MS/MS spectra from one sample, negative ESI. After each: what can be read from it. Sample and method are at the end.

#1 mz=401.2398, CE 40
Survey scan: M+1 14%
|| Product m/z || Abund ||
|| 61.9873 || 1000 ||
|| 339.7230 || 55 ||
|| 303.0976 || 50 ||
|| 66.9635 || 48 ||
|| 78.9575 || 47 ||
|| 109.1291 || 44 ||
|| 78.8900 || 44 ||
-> Ranked ion formulas (unconfirmed): C18H33N4O6- (score 0.16, explains 43%). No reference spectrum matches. RT = 4.1 min

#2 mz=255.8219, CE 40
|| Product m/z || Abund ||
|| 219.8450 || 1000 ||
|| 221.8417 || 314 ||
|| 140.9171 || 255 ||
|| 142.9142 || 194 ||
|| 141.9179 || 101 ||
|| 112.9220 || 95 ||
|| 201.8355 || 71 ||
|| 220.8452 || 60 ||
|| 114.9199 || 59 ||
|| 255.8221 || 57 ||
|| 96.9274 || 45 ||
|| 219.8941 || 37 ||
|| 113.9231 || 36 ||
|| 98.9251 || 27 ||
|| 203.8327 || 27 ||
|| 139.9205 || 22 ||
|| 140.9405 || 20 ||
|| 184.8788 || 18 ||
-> Reads as inorganic or metal-containing ion. RT = 4.1 min

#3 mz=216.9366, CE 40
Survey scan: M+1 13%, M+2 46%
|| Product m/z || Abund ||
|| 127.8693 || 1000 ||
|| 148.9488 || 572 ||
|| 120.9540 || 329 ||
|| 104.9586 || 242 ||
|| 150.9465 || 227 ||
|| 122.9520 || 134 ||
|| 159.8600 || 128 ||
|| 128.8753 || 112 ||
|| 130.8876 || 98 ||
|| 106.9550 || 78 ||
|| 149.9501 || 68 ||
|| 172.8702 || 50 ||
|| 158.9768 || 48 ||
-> Reads as inorganic or metal-containing ion. RT = 4.1 min

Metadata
Organism or sample type: Homo sapiens
Instrument: Thermo Q Exactive HF-X Orbitrap
Material: gastric cancer cells
Strain: SNU-668 Erastin-resistant
Genotype: non-targeting control shRNA
Method: negative ion mode
Run details: treatment: Control
Study: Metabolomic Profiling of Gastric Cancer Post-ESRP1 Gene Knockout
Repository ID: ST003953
